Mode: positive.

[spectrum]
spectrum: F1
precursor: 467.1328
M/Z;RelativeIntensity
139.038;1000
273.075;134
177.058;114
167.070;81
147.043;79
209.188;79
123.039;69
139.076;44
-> Tentative composition C25H23O9+. This scan alone may not settle the call. Confidence 0.77. Observed at 9.6 min.

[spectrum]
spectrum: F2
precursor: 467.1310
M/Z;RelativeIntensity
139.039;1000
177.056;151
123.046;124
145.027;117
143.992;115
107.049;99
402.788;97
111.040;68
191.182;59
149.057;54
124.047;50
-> Tentative composition C25H23O9+. This scan alone may not settle the call. Confidence 0.79. Observed at 9.7 min.

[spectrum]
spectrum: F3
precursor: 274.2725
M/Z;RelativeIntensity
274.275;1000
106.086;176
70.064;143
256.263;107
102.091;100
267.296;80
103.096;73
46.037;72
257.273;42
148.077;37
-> Precursor loses H2O to 256.263. Fragments: 256.263 C16H34NO+, 106.086 C4H12NO2+, 102.091 C5H12NO+, 70.064 C4H8N+. Tentatively Lauryldiethanolamine, CCCCCCCCCCCCN(CCO)CCO or a related isomer (C16H35NO2, [M+H]+). Confidence 0.61. Observed at 12.0 min.
Candidates, with the chance of each: 0.61 Lauryldiethanolamine, CCCCCCCCCCCCN(CCO)CCO as [M+H]+; 0.22 Palmitic acid, CCCCCCCCCCCCCCCC(=O)O as [M+NH4]+; 0.03 Methyl pentadecanoate, CCCCCCCCCCCCCCC(=O)OC as [M+NH4]+; 0.14 something else

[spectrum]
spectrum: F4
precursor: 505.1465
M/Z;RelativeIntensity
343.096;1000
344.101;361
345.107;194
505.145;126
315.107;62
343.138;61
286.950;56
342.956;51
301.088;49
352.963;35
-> Precursor loses C6H10O5 to 343.096. Formula candidates: C20H29N2O11S+, score 0.16. Observed at 12.2 min.

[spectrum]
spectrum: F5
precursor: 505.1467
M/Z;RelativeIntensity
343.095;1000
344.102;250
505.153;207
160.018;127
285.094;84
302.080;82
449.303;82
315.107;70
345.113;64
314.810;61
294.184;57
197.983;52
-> Precursor loses C6H10O5 to 343.095. Formula candidates: C20H29N2O11S+, score 0.09. Observed at 12.7 min.

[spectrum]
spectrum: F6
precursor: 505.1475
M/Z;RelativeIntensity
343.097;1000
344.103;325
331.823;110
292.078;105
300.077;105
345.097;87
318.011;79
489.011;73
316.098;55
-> Precursor loses C6H10O5 to 343.097. Assigned ions: 345.097 C18H17O7+, 318.011 C10H8NO11+. C23H25N2O11+; most likely C23H24N2O11 as [M+H]+. No structure assigned. Confidence 0.77. Observed at 14.1 min.
Candidates for C23H24N2O11 [M+H]+, with the chance of each: 0.11 O=C(O)c1cc(C=CN2CCc3cc(OC4OC(CO)C(O)C(O)C4O)c(O)cc32)cc(C(=O)O)n1; 0.10 O=C(O)c1cc(C=CN2c3cc(O)c(OC4OC(CO)C(O)C(O)C4O)cc3CC2C(=O)O)ccn1; 0.79 something else

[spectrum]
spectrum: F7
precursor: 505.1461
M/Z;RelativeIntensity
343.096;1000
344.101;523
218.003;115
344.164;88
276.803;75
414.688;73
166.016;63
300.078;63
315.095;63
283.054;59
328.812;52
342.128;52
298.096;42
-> Precursor loses C6H10O5 to 343.096. C23H25N2O11+; most likely C23H24N2O11 as [M+H]+. No structure assigned. This scan alone may not settle the call. Confidence 0.77. Observed at 14.1 min.
Candidates for C23H24N2O11 [M+H]+, with the chance of each: 0.09 O=C(O)c1cc(C=CN2CCc3cc(OC4OC(CO)C(O)C(O)C4O)c(O)cc32)cc(C(=O)O)n1; 0.08 O=C(O)c1cc(C=CN2c3cc(O)c(OC4OC(CO)C(O)C(O)C4O)cc3CC2C(=O)O)ccn1; 0.83 something else

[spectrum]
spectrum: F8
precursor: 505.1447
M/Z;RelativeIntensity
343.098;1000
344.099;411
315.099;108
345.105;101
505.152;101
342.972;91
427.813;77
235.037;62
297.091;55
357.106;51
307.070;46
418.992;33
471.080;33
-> The ion is C23H25N2O11+. This scan alone may not settle the call. Observed at 14.2 min.

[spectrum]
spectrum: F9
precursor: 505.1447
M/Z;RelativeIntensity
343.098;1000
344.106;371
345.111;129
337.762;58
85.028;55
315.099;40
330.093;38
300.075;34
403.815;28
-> The ion is C23H25N2O11+. This scan alone may not settle the call. Observed at 14.2 min.

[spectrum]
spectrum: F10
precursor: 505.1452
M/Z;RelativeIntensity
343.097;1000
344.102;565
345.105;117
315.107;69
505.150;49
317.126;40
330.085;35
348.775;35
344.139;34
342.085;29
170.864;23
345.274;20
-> Precursor loses C6H10O5 to 343.097. C23H25N2O11+; most likely C23H24N2O11 as [M+H]+. No structure assigned. This scan alone may not settle the call. Confidence 0.77. Observed at 14.2 min.
Candidates for C23H24N2O11 [M+H]+, with the chance of each: 0.09 O=C(O)c1cc(C=CN2CCc3cc(OC4OC(CO)C(O)C(O)C4O)c(O)cc32)cc(C(=O)O)n1; 0.08 O=C(O)c1cc(C=CN2c3cc(O)c(OC4OC(CO)C(O)C(O)C4O)cc3CC2C(=O)O)ccn1; 0.83 something else

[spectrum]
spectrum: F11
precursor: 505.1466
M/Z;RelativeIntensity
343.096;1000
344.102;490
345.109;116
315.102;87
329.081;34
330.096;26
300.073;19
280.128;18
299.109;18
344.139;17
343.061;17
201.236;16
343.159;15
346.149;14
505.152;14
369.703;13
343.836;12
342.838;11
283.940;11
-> Precursor loses C6H10O5 to 343.096. Tentative composition C23H25N2O11+. This scan alone may not settle the call. Confidence 0.83. Observed at 14.2 min.
Candidates for C23H24N2O11 [M+H]+, with the chance of each: 0.08 O=C(O)c1cc(C=CN2CCc3cc(OC4OC(CO)C(O)C(O)C4O)c(O)cc32)cc(C(=O)O)n1; 0.07 O=C(O)c1cc(C=CN2c3cc(O)c(OC4OC(CO)C(O)C(O)C4O)cc3CC2C(=O)O)ccn1; 0.85 something else

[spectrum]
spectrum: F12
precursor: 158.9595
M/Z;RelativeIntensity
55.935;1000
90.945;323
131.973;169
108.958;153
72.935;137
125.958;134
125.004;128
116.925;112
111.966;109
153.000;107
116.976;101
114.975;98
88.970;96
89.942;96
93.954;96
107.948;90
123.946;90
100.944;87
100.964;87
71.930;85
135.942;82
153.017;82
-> Likely inorganic or metal-containing ion. Confidence 0.80. Observed at 14.6 min.

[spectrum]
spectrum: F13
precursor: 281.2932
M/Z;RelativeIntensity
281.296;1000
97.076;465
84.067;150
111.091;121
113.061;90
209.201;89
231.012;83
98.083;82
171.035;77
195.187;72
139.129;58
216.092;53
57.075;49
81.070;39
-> C18H37N2+; most likely C18H36N2 as [M+H]+. No structure assigned. This scan alone may not settle the call. Confidence 0.92. Observed at 15.8 min.
Candidates for C18H36N2 [M+H]+, with the chance of each: 0.43 2-pentadecyl-4,5-dihydro-1H-imidazole, CCCCCCCCCCCCCCCC1=NCCN1; 0.57 something else

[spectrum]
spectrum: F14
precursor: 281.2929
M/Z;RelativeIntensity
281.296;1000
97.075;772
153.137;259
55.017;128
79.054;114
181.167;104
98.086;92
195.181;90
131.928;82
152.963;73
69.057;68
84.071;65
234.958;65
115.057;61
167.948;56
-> C18H37N2+; most likely C18H36N2 as [M+H]+. No structure assigned. This scan alone may not settle the call. Confidence 0.92. Observed at 15.8 min.
Candidates for C18H36N2 [M+H]+, with the chance of each: 0.43 2-pentadecyl-4,5-dihydro-1H-imidazole, CCCCCCCCCCCCCCCC1=NCCN1; 0.57 something else

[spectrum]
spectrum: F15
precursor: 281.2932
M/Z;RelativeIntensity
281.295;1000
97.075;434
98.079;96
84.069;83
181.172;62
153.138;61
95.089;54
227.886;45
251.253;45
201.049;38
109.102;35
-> C18H37N2+; most likely C18H36N2 as [M+H]+. No structure assigned. This scan alone may not settle the call. Confidence 0.92. Observed at 15.8 min.
Candidates for C18H36N2 [M+H]+, with the chance of each: 0.43 2-pentadecyl-4,5-dihydro-1H-imidazole, CCCCCCCCCCCCCCCC1=NCCN1; 0.57 something else

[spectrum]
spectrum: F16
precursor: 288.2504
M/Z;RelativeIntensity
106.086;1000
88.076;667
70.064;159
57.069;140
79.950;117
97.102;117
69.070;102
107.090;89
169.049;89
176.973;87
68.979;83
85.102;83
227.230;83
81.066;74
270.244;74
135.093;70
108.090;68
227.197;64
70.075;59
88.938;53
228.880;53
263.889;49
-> Tentatively Lauryl diethanolamide, CCCCCCCCCCCC(=O)N(CCO)CCO or a related isomer (C16H33NO3, [M+H]+). Likely class: Fatty Acyls. This scan alone may not settle the call. Confidence 0.60. Observed at 16.1 min.
Candidates for C16H33NO3 [M+H]+, with the chance of each: 0.60 Lauryl diethanolamide, CCCCCCCCCCCC(=O)N(CCO)CCO; 0.40 something else

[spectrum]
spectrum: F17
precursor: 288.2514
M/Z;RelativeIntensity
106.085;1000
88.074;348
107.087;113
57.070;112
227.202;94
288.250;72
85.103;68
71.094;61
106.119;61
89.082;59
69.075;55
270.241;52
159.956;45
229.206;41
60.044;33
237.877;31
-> Tentatively Lauryl diethanolamide, CCCCCCCCCCCC(=O)N(CCO)CCO or a related isomer (C16H33NO3, [M+H]+). This scan alone may not settle the call. Confidence 0.62. Observed at 16.1 min.
Candidates for C16H33NO3 [M+H]+, with the chance of each: 0.62 Lauryl diethanolamide, CCCCCCCCCCCC(=O)N(CCO)CCO; 0.38 something else

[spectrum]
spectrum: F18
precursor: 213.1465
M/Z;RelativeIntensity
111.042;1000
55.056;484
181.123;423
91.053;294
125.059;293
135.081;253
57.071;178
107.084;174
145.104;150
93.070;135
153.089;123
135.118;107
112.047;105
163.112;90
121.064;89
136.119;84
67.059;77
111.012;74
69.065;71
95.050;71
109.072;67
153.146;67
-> The ion is C12H21O3+. This scan alone may not settle the call. Observed at 16.5 min.

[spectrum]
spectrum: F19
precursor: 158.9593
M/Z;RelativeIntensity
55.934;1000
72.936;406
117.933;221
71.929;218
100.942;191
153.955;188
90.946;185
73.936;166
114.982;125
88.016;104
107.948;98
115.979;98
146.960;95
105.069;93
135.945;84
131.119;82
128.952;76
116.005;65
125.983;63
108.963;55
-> Likely inorganic or metal-containing ion. Confidence 0.80. Observed at 16.6 min.

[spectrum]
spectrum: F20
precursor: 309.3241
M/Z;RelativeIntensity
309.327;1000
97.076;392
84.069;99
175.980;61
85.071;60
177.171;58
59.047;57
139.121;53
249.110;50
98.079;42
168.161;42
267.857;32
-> Tentatively 2-heptadecyl-4,5-dihydro-1H-imidazole, CCCCCCCCCCCCCCCCCC1=NCCN1 or a related isomer (C20H40N2, [M+H]+). Confidence 0.66. Observed at 17.6 min.
Candidates for C20H40N2 [M+H]+, with the chance of each: 0.66 2-heptadecyl-4,5-dihydro-1H-imidazole, CCCCCCCCCCCCCCCCCC1=NCCN1; 0.34 something else

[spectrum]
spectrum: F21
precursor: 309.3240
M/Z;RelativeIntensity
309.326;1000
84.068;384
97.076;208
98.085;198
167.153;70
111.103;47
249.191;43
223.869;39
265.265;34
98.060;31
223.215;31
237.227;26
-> Fragments: 265.265 C17H33N2+, 223.215 C14H27N2+, 167.153 C10H19N2+, 97.076 C5H9N2+. Tentatively 2-heptadecyl-4,5-dihydro-1H-imidazole, CCCCCCCCCCCCCCCCCC1=NCCN1 or a related isomer (C20H40N2, [M+H]+). Confidence 0.63. Observed at 17.6 min.
Candidates for C20H40N2 [M+H]+, with the chance of each: 0.63 2-heptadecyl-4,5-dihydro-1H-imidazole, CCCCCCCCCCCCCCCCCC1=NCCN1; 0.04 2-heptadecan-2-yl-4,5-dihydro-1H-imidazole, CCCCCCCCCCCCCCCC(C)C1=NCCN1; 0.04 2-(15-methylhexadecyl)-4,5-dihydro-1H-imidazole, CC(C)CCCCCCCCCCCCCCC1=NCCN1; 0.29 something else

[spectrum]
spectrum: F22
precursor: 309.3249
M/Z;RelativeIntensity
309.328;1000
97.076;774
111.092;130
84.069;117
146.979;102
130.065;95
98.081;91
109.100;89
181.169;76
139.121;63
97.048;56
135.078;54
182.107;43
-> Assigned ions: 111.092 C6H11N2+, 109.100 C8H13+, 97.076 C5H9N2+. Tentatively 2-heptadecyl-4,5-dihydro-1H-imidazole, CCCCCCCCCCCCCCCCCC1=NCCN1 or a related isomer (C20H40N2, [M+H]+). Confidence 0.64. Observed at 17.6 min.
Candidates for C20H40N2 [M+H]+, with the chance of each: 0.64 2-heptadecyl-4,5-dihydro-1H-imidazole, CCCCCCCCCCCCCCCCCC1=NCCN1; 0.04 2-heptadecan-2-yl-4,5-dihydro-1H-imidazole, CCCCCCCCCCCCCCCC(C)C1=NCCN1; 0.04 2-(15-methylhexadecyl)-4,5-dihydro-1H-imidazole, CC(C)CCCCCCCCCCCCCCC1=NCCN1; 0.28 something else

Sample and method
Species: Nepenthes x ventrata
Acquired on: Bruker Daltonics maXis series
Preparation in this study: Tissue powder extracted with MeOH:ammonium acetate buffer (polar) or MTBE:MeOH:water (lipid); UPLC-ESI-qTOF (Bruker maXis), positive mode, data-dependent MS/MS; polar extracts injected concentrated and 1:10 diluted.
This injection: material: leaf blade; treatment: fed Drosophila melanogaster; method: diluted 1:10 injection, positive mode; time: 72 h; extract: polar (methanol buffer)
Data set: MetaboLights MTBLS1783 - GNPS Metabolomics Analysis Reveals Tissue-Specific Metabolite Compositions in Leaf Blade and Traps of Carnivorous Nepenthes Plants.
